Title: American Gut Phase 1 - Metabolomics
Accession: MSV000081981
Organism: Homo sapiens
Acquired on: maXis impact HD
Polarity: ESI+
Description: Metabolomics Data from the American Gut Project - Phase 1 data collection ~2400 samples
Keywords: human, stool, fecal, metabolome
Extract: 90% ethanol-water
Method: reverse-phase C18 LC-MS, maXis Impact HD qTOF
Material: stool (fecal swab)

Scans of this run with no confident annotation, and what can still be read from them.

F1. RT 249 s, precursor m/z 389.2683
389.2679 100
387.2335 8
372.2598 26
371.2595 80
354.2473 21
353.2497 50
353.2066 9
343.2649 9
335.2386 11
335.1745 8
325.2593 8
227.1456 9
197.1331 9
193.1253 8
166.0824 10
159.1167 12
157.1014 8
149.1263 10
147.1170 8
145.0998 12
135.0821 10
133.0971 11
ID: Composition C24H37O4+; not identified further.

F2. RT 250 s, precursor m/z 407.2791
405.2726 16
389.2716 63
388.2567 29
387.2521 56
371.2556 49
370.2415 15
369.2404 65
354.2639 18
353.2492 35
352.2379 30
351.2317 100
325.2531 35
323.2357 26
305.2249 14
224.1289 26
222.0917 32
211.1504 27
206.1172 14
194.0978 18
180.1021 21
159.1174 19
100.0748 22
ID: Composition C24H39O5+; not identified further. A better scan would help confirm this.

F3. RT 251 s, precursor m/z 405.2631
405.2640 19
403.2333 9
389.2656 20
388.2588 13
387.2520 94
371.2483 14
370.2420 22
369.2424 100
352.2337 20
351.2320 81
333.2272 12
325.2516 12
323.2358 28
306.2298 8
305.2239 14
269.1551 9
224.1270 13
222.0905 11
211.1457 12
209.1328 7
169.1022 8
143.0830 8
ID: Ion C24H37O5+, likely [M+H]+ of C24H36O5; structure open. (p = 0.94).
Chance of each structure for C24H36O5 [M+H]+: 0.19 7beta-hydroxy-3,12-dioxo-5beta-cholan-24-oate, CC(CCC(=O)O)C1CCC2C3C(O)CC4CC(=O)CCC4(C)C3CC(=O)C12C; 0.05 3alpha-Hydroxy-1,7-dioxo-5beta-cholan-24-oic Acid, CC(CCC(=O)O)C1CCC2C3C(=O)CC4CC(O)CC(=O)C4(C)C3CCC12C; 0.05 6,7-diketolithocholic acid, CC(CCC(=O)O)C1CCC2C3C(=O)C(=O)C4CC(O)CCC4(C)C3CCC12C; 0.03 2beta,3beta-Dihydroxy-6-oxo-5alpha-chol-7-en-24-oic acid, CC(CCC(=O)O)C1CCC2C3=CC(=O)C4CC(O)C(O)CC4(C)C3CCC21C; 0.68 other
Peak formulas, by exact mass: 305.2239 = C23H29+; 323.2358 = C23H31O+ (loss of CH6O4); 325.2516 = C23H33O+ (loss of CH4O4); 351.2320 = C24H31O2+ (loss of 3 H2O); 369.2424 = C24H33O3+ (loss of 2 H2O); 387.2520 = C24H35O4+ (loss of H2O); 388.2588 = C24H36O4+•; 405.2640 = precursor

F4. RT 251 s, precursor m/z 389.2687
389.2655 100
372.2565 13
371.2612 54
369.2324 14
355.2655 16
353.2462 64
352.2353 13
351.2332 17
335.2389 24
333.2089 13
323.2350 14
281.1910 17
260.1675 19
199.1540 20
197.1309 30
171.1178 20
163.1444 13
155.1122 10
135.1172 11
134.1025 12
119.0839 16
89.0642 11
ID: Composition C24H37O4+; not identified further.

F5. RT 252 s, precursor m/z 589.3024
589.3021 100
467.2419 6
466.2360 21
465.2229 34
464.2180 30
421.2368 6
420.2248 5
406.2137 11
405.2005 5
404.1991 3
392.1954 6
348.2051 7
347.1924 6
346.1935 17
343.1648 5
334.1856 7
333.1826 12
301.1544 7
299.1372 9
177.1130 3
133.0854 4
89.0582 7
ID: Ion C33H41N4O6+, likely [M+H]+ of C33H40N4O6; structure open. (p = 0.83).
Chance of each structure for C33H40N4O6 [M+H]+: 0.13 CC=C1C(=CC2=NC(=Cc3[nH]c(CC4NC(=O)C(CC)=C4C)c(C)c3CCC(=O)O)C(CCC(=O)O)=C2C)NC(=O)C1C (in silico); 0.87 other
Peak formulas, by exact mass: 299.1372 = C17H19N2O3+; 301.1544 = C17H21N2O3+; 333.1826 = C23H25O2+; 343.1648 = C19H23N2O4+; 347.1924 = C14H27N4O6+; 348.2051 = C22H26N3O+; 392.1954 = C23H26N3O3+; 405.2005 = C21H29N2O6+; 420.2248 = C25H30N3O3+; 465.2229 = C26H31N3O5+•; 466.2360 = C31H32NO3+; 589.3021 = precursor

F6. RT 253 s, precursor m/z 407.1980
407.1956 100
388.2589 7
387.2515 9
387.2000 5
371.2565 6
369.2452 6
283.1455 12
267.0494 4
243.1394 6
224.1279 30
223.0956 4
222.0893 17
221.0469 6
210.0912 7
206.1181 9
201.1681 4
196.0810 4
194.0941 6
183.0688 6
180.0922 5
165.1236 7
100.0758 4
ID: [M+H]+ of C24H26N2O4; best candidate, uncertain: Carvedilol, COc1ccccc1OCCNCC(O)COc1cccc2[nH]c3ccccc3c12.

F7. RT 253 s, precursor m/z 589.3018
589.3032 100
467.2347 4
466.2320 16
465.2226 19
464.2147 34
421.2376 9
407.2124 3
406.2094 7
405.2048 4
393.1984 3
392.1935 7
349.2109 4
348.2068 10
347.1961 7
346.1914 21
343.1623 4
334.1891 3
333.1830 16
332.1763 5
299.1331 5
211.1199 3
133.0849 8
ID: Ion C33H41N4O6+, likely [M+H]+ of C33H40N4O6; structure open. (p = 0.83).
Chance of each structure for C33H40N4O6 [M+H]+: 0.13 CC=C1C(=CC2=NC(=Cc3[nH]c(CC4NC(=O)C(CC)=C4C)c(C)c3CCC(=O)O)C(CCC(=O)O)=C2C)NC(=O)C1C (in silico); 0.87 other
Peak formulas, by exact mass: 299.1331 = C12H19N4O5+; 332.1763 = C23H24O2+•; 333.1830 = C23H25O2+; 343.1623 = C19H23N2O4+; 348.2068 = C22H26N3O+; 405.2048 = C26H29O4+; 406.2094 = C24H28N3O3+; 464.2147 = C26H30N3O5+; 465.2226 = C26H31N3O5+•; 466.2320 = C26H32N3O5+; 589.3032 = precursor

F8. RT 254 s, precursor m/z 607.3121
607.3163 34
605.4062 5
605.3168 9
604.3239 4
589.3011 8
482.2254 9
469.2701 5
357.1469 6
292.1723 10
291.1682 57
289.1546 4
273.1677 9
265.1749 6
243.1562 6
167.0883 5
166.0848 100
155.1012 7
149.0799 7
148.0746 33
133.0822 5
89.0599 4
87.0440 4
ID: Best ion formula, uncertain: C33H43N4O7+. (p = 0.51).
Peak formulas, by exact mass: 87.0440 = C4H7O2+; 148.0746 = C9H10NO+; 166.0848 = C9H12NO2+; 265.1749 = C11H25N2O5+; 273.1677 = C14H25O5+; 291.1682 = C16H23N2O3+; 357.1469 = C24H21O3+; 482.2254 = C26H32N3O6+; 589.3011 = C33H41N4O6+ (loss of H2O); 607.3163 = precursor

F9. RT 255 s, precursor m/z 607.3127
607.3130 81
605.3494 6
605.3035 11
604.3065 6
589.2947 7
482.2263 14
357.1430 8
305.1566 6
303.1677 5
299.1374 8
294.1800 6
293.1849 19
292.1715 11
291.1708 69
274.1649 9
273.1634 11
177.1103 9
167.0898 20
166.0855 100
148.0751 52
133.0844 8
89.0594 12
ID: Best ion formula, uncertain: C33H43N4O7+. (p = 0.88).
Peak formulas, by exact mass: 148.0751 = C9H10NO+; 166.0855 = C9H12NO2+; 273.1634 = C21H21+; 274.1649 = C13H24NO5+; 291.1708 = C19H21N3+•; 293.1849 = C16H25N2O3+; 294.1800 = C15H24N3O3+; 299.1374 = C17H19N2O3+; 303.1677 = C17H23N2O3+; 357.1430 = C19H21N2O5+; 482.2263 = C26H32N3O6+; 607.3130 = precursor

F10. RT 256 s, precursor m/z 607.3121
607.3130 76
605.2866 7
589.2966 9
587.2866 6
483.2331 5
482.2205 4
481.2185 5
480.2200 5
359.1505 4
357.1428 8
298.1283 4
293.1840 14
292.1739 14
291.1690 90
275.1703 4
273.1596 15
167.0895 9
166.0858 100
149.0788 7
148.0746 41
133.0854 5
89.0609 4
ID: Ion C33H43N4O7+, likely [M+H]+ of C33H42N4O7; structure open. (p = 0.74).
Peak formulas, by exact mass: 148.0746 = C9H10NO+; 166.0858 = C9H12NO2+; 273.1596 = C16H21N2O2+; 291.1690 = C16H23N2O3+; 293.1840 = C16H25N2O3+; 298.1283 = C14H20NO6+; 357.1428 = C19H21N2O5+; 607.3130 = precursor

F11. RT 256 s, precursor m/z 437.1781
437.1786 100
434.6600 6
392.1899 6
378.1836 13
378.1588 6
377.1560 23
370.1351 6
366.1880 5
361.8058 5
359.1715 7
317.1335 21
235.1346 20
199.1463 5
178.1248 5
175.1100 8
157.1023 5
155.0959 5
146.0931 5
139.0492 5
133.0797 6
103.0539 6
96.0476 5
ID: Composition C20H30NaO9+; not identified further. A better scan would help confirm this.

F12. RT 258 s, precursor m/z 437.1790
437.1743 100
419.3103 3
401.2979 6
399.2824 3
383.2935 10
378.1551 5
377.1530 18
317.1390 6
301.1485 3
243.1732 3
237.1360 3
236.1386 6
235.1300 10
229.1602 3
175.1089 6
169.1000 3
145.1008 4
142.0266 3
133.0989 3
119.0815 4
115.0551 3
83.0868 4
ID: Best ion formula, uncertain: C20H30NaO9+. A better scan would help confirm this.

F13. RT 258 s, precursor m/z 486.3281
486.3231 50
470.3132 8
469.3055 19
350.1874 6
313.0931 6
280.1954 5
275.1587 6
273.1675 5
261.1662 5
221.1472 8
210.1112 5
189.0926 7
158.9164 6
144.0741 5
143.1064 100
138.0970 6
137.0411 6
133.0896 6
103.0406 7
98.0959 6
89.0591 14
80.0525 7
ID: [M+NH4]+ of C22H44O10; best candidate, uncertain: CCCCCC(=O)OCCOCCOCCOCCOCCOCCOCCOCCO. A better scan would help confirm this. (p = 0.51).
Chance of each structure for C22H44O10 [M+NH4]+: 0.51 CCCCCC(=O)OCCOCCOCCOCCOCCOCCOCCOCCO; 0.49 other
Peak formulas, by exact mass: 89.0591 = C4H9O2+; 143.1064 = C8H15O2+; 210.1112 = C11H16NO3+; 486.3231 = precursor

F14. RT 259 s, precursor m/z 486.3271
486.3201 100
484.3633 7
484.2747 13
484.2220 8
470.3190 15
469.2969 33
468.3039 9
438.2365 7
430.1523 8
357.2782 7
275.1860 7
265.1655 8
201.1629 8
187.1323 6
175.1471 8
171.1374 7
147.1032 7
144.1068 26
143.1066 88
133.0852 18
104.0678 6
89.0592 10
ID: Small ions: 171.1374 C10H19O2+, 143.1066 C8H15O2+, 89.0592 C4H9O2+. Candidate ion formulas, none certain: C22H48NO10+ (score 0.41, explains 55%). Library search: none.

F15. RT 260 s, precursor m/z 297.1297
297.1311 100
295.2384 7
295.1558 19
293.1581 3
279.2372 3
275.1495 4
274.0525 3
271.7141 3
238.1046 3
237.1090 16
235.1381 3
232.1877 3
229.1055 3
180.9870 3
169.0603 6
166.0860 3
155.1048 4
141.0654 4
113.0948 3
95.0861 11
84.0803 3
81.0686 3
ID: Small ions: 84.0803 C5H10N+. Commonly read as 84.0803 (lysine or pipecolate immonium), though other structures fit. No confident formula. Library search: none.

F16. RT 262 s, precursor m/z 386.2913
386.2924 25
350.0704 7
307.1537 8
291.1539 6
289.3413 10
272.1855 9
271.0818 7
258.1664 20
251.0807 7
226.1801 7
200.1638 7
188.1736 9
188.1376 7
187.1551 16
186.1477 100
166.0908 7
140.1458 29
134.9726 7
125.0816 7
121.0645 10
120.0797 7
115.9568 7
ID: Best ion formula, uncertain: C21H40NO5+. A better scan would help confirm this. (p = 0.83).
Chance of each structure for C21H36O5 [M+NH4]+: 0.16 Carboprost, CCCCCC(C)(O)C=CC1C(O)CC(O)C1CC=CCCCC(=O)O; 0.03 Beta-Cortol, CC12CCC(O)CC1CCC1C2C(O)CC2(C)C1CCC2(O)C(O)CO; 0.81 other
Peak formulas, by exact mass: 120.0797 = C8H10N+; 121.0645 = C8H9O+; 186.1477 = C10H20NO2+; 200.1638 = C11H22NO2+; 226.1801 = C13H24NO2+; 272.1855 = C14H26NO4+; 386.2924 = precursor

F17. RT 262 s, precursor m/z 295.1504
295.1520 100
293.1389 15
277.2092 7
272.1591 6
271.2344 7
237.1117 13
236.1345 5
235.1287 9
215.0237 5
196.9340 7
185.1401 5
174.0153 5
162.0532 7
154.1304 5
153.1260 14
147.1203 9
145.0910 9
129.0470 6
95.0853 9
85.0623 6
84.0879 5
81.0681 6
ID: Composition C14H24NaO5+; not identified further. A better scan would help confirm this.

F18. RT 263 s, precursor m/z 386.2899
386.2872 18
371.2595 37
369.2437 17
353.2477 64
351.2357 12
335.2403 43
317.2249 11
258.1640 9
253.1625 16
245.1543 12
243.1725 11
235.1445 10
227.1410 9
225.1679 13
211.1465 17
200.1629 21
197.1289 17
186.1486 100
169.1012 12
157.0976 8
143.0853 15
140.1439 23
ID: Best ion formula, uncertain: C21H40NO5+. Some main peaks are unassigned, so the spectrum may be mixed.

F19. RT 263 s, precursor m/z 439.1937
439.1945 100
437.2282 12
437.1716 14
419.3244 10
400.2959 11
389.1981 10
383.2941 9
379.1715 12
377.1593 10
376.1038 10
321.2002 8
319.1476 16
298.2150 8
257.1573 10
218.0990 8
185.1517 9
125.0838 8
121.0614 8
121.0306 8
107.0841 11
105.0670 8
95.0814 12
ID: Best ion formula, uncertain: C20H32NaO9+. A better scan would help confirm this.

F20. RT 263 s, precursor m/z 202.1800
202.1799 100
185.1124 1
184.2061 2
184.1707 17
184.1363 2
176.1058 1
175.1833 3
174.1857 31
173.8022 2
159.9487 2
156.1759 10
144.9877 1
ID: Composition C11H24NO2+; not identified further. A better scan would help confirm this.

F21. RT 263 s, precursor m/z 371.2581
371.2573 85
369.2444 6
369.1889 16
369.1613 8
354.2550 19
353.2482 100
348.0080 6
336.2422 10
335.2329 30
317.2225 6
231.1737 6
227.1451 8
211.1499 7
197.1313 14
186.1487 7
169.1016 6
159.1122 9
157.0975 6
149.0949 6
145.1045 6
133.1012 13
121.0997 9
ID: Composition C24H35O3+; not identified further.

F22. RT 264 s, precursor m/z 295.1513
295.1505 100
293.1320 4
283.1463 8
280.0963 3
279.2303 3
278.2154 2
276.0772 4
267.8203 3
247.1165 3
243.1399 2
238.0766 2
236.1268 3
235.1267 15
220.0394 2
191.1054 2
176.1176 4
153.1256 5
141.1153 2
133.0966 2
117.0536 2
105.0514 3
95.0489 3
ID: Best ion formula, uncertain: C14H24NaO5+. A better scan would help confirm this.
